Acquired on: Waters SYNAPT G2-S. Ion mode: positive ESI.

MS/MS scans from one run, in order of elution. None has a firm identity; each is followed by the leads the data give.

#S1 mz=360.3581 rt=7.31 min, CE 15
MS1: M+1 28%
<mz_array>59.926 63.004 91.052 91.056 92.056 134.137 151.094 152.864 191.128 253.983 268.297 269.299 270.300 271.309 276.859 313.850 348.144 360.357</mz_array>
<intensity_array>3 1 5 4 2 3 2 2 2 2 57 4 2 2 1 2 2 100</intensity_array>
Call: Tentatively Cetalkonium, CCCCCCCCCCCCCCCC[N+](C)(C)Cc1ccccc1 or a related isomer (C25H46N, [M]+). Confidence 0.61.
Peaks: 91.052 C7H7+; 91.056 C7H7+; 268.297 C18H38N+ loss of C7H8; 360.357 C25H46N+ precursor
Ranked candidates for C25H46N [M]+: Cetalkonium, CCCCCCCCCCCCCCCC[N+](C)(C)Cc1ccccc1 61%; other 39%

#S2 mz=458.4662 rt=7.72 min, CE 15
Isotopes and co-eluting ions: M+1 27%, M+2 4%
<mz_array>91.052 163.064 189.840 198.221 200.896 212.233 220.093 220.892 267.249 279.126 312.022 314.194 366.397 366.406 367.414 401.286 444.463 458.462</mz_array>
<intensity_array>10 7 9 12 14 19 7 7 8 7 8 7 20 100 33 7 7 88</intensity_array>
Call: Tentative formulas, best first: C32H60N+ (score 0.10, explains 36%). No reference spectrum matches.

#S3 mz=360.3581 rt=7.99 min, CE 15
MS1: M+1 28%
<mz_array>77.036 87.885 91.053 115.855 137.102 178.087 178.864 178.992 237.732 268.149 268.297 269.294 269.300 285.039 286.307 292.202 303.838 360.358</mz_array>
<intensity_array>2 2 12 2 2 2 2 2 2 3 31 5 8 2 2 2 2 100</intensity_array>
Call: Tentatively Cetalkonium, CCCCCCCCCCCCCCCC[N+](C)(C)Cc1ccccc1 or a related isomer (C25H46N, [M]+). Confidence 0.61.
Peaks: 77.036 C6H5+; 91.053 C7H7+; 268.297 C18H38N+ loss of C7H8; 360.358 C25H46N+ precursor
Ranked candidates for C25H46N [M]+: Cetalkonium, CCCCCCCCCCCCCCCC[N+](C)(C)Cc1ccccc1 61%; other 39%

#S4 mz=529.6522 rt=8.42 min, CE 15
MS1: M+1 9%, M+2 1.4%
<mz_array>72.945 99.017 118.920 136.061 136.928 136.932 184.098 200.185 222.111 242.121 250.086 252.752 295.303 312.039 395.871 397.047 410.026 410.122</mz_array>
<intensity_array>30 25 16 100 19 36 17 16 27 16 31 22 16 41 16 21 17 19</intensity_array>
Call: Reads as multiply charged ion. Another ion of the same compound would help confirm this. Confidence 0.90.

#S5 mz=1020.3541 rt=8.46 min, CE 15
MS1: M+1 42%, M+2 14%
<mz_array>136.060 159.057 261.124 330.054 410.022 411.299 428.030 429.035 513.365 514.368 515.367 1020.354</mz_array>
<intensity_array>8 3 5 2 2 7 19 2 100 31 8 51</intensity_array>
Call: Tentatively 2-methylhexadecanoyl-CoA, CCCCCCCCCCCCCCC(C)C(=O)SCCNC(=O)CCNC(=O)C(O)C(C)(C)COP(=O)(O)OP(=O)(O)OCC1OC(n2cnc3c(N)ncnc32)C(O)C1OP(=O)(O)O or a related isomer (C38H68N7O17P3S, [M+H]+). Class: Fatty Acyls. Confidence 0.53.

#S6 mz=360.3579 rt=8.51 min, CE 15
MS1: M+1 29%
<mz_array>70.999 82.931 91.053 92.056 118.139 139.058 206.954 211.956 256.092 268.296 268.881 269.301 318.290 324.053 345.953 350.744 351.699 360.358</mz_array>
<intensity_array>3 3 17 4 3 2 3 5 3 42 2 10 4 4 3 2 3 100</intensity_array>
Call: Tentatively Cetalkonium, CCCCCCCCCCCCCCCC[N+](C)(C)Cc1ccccc1 or a related isomer (C25H46N, [M]+). Class: Benzene and substituted derivatives. A better scan would help confirm this. Confidence 0.57.
Peaks: 91.053 C7H7+; 268.296 C18H38N+ loss of C7H8; 360.358 C25H46N+ precursor
Ranked candidates: Cetalkonium, CCCCCCCCCCCCCCCC[N+](C)(C)Cc1ccccc1 as [M]+ 57%; N-benzyloctadecan-1-amine, CCCCCCCCCCCCCCCCCCNCc1ccccc1 as [M+H]+ 3%; other 40%

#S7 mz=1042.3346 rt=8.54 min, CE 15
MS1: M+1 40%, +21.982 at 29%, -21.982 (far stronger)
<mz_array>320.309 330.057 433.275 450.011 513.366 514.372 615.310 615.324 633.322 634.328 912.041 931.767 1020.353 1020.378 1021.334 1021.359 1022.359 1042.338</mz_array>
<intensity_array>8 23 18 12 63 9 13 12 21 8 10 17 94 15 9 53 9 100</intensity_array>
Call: Best ion formula, uncertain: C38H68N7NaO17P3S+. Another ion of the same compound would help confirm this.

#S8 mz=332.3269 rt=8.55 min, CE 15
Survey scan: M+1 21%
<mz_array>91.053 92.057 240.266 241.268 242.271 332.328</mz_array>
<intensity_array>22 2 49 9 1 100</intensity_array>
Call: Benzyl-dimethyl-tetradecylammonium, CCCCCCCCCCCCCC[N+](C)(C)Cc1ccccc1 or a close isomer (C23H42N, [M]+). Class: Benzene and substituted derivatives. A better scan would help confirm this. Confidence 0.90.
Peaks: 91.053 C7H7+; 240.266 C16H34N+ loss of C7H8; 332.328 C23H42N+ precursor
Ranked candidates for C23H42N [M]+: Benzyl-dimethyl-tetradecylammonium, CCCCCCCCCCCCCC[N+](C)(C)Cc1ccccc1 90%; other 10%

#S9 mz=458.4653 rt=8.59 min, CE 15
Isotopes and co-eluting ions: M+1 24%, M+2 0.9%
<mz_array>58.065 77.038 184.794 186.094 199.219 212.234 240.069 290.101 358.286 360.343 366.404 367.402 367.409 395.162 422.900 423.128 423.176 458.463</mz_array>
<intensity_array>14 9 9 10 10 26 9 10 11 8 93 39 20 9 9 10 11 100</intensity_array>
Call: Best ion formula, uncertain: C32H60N+. A better scan would help confirm this. Confidence 0.74.
Peaks: 58.065 C3H8N+; 77.038 C6H5+; 212.234 C14H30N+; 366.404 C25H52N+ loss of C7H8
Ranked candidates: benzyl-didodecyl-methylazanium, CCCCCCCCCCCC[N+](C)(CCCCCCCCCCCC)Cc1ccccc1 as [M]+ 32%; N-benzyl-N-methyltetracosan-1-amine, CCCCCCCCCCCCCCCCCCCCCCCCN(C)Cc1ccccc1 as [M+H]+ 3%; other 65%

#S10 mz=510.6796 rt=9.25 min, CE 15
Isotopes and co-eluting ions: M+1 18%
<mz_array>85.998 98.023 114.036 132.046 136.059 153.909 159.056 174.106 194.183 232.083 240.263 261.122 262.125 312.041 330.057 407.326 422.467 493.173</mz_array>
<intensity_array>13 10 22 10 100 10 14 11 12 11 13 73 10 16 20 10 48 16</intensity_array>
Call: Reads as multiply charged ion. Another ion of the same compound would help confirm this. Confidence 0.90.

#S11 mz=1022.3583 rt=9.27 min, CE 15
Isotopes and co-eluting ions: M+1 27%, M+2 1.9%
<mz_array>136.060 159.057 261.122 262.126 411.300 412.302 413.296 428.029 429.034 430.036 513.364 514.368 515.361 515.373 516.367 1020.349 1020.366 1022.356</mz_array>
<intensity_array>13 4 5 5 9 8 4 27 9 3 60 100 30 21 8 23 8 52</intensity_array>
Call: Best ion formula, uncertain: C38H69N7O17P3S+. What was isolated is the M+2 isotope of that ion. Confidence 0.58.

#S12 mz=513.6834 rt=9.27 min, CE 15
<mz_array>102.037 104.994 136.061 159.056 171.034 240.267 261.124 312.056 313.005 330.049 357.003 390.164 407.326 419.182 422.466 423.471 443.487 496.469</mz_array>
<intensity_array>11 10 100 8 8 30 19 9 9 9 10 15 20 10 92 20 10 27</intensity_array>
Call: Reads as multiply charged ion. Another ion of the same compound would help confirm this. Confidence 0.90. The spectrum may be mixed.

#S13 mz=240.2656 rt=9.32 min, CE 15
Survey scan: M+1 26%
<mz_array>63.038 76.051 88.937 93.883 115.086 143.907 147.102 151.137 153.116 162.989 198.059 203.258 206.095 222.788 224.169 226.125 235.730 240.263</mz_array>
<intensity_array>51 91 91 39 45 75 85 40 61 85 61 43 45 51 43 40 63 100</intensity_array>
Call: Best ion formula, uncertain: C16H34N+. Possibly formed in the source. Much of the strong signal is not assigned to this ion.

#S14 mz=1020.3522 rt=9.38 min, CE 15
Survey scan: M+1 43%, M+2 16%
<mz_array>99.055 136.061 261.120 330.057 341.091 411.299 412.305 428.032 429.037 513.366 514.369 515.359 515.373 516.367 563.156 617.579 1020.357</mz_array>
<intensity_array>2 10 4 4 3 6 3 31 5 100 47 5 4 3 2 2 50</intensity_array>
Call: Tentatively 2-methylhexadecanoyl-CoA, CCCCCCCCCCCCCCC(C)C(=O)SCCNC(=O)CCNC(=O)C(O)C(C)(C)COP(=O)(O)OP(=O)(O)OCC1OC(n2cnc3c(N)ncnc32)C(O)C1OP(=O)(O)O or a related isomer (C38H68N7O17P3S, [M+H]+). Class: Fatty Acyls. Confidence 0.53.

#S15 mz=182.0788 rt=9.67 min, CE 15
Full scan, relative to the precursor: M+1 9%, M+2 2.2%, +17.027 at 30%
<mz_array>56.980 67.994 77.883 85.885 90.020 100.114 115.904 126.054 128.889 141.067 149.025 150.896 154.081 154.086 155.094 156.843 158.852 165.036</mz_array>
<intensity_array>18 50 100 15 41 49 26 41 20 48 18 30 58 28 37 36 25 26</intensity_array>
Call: Best ion formula, uncertain: C9H12NO3+. A better scan would help confirm this. Much of the strong signal is not assigned to this ion.

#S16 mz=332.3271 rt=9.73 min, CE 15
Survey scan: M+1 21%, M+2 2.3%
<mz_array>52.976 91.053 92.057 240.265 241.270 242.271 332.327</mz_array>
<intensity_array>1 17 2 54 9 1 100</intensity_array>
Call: Benzyl-dimethyl-tetradecylammonium, CCCCCCCCCCCCCC[N+](C)(C)Cc1ccccc1 or a close isomer (C23H42N, [M]+). Class: Benzene and substituted derivatives. A better scan would help confirm this. Confidence 0.90.
Peaks: 91.053 C7H7+; 240.265 C16H34N+ loss of C7H8; 332.327 C23H42N+ precursor
Ranked candidates for C23H42N [M]+: Benzyl-dimethyl-tetradecylammonium, CCCCCCCCCCCCCC[N+](C)(C)Cc1ccccc1 90%; other 10%

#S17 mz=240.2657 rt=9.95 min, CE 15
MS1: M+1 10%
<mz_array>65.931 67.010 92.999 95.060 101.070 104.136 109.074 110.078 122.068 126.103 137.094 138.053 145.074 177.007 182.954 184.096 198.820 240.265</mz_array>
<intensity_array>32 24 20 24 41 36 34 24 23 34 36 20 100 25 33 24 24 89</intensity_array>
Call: Ion formula C16H34N+; adduct and structure open. Possibly formed in the source. Much of the strong signal is not assigned to this ion.

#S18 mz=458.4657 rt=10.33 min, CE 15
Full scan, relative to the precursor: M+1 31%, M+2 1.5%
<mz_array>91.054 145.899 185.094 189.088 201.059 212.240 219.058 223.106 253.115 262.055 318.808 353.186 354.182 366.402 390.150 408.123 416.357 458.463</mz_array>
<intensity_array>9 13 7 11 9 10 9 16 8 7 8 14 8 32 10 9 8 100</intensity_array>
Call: Best ion formula, uncertain: C32H60N+. A better scan would help confirm this.

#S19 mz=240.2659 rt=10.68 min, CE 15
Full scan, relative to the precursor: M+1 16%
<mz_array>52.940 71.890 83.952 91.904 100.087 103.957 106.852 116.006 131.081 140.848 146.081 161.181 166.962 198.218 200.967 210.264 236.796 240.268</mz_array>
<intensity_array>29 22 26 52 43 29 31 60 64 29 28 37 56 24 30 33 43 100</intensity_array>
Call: Best ion formula, uncertain: C16H34N+. Possibly formed in the source. Much of the strong signal is not assigned to this ion.

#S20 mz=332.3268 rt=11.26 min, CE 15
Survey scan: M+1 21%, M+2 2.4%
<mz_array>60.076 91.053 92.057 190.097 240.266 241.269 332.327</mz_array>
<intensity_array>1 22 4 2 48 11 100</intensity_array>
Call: Benzyl-dimethyl-tetradecylammonium, CCCCCCCCCCCCCC[N+](C)(C)Cc1ccccc1 or a close isomer (C23H42N, [M]+). Class: Benzene and substituted derivatives. A better scan would help confirm this. Confidence 0.90.
Peaks: 91.053 C7H7+; 240.266 C16H34N+ loss of C7H8; 332.327 C23H42N+ precursor
Ranked candidates for C23H42N [M]+: Benzyl-dimethyl-tetradecylammonium, CCCCCCCCCCCCCC[N+](C)(C)Cc1ccccc1 90%; other 10%

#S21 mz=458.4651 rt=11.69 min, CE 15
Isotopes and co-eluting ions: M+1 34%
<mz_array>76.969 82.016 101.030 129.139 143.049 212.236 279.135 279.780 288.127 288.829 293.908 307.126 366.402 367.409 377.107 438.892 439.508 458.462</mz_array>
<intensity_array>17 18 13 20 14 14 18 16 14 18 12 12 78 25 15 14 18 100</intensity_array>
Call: Low-mass fragments fit 129.139 C7H17N2+. No confident formula. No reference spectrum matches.

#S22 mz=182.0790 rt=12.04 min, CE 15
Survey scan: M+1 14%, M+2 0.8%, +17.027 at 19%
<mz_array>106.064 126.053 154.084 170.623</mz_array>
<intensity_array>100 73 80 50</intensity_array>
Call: Best ion formula, uncertain: C9H12NO3+. A better scan would help confirm this. Confidence 0.85.
Peaks: 106.064 C7H8N+ loss of C2H4O3; 126.053 C6H8NO2+ loss of C3H4O; 154.084 C8H12NO2+ loss of CO

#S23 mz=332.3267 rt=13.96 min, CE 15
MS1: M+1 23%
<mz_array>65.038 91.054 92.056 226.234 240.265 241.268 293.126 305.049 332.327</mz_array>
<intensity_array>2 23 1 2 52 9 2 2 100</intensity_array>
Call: Benzyl-dimethyl-tetradecylammonium, CCCCCCCCCCCCCC[N+](C)(C)Cc1ccccc1 or a close isomer (C23H42N, [M]+). Class: Benzene and substituted derivatives. A better scan would help confirm this. Confidence 0.90.
Peaks: 65.038 C5H5+; 91.054 C7H7+; 240.265 C16H34N+ loss of C7H8; 332.327 C23H42N+ precursor
Ranked candidates for C23H42N [M]+: Benzyl-dimethyl-tetradecylammonium, CCCCCCCCCCCCCC[N+](C)(C)Cc1ccccc1 90%; other 10%

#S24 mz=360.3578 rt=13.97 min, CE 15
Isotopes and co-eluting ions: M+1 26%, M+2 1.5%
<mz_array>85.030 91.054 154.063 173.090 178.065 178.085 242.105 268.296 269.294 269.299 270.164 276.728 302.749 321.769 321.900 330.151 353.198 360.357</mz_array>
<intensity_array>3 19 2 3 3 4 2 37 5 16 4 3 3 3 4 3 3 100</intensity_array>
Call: Tentatively Cetalkonium, CCCCCCCCCCCCCCCC[N+](C)(C)Cc1ccccc1 or a related isomer (C25H46N, [M]+). Class: Benzene and substituted derivatives. A better scan would help confirm this. Confidence 0.52.
Peaks: 91.054 C7H7+; 268.296 C18H38N+ loss of C7H8; 360.357 C25H46N+ precursor
Ranked candidates: Cetalkonium, CCCCCCCCCCCCCCCC[N+](C)(C)Cc1ccccc1 as [M]+ 52%; N-benzyloctadecan-1-amine, CCCCCCCCCCCCCCCCCCNCc1ccccc1 as [M+H]+ 3%; other 45%

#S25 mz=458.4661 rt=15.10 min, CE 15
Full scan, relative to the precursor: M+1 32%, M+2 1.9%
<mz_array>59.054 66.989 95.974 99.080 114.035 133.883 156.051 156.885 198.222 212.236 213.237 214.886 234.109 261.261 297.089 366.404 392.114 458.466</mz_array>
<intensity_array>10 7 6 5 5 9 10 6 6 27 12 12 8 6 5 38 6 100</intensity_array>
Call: Best ion formula, uncertain: C32H60N+. A better scan would help confirm this.
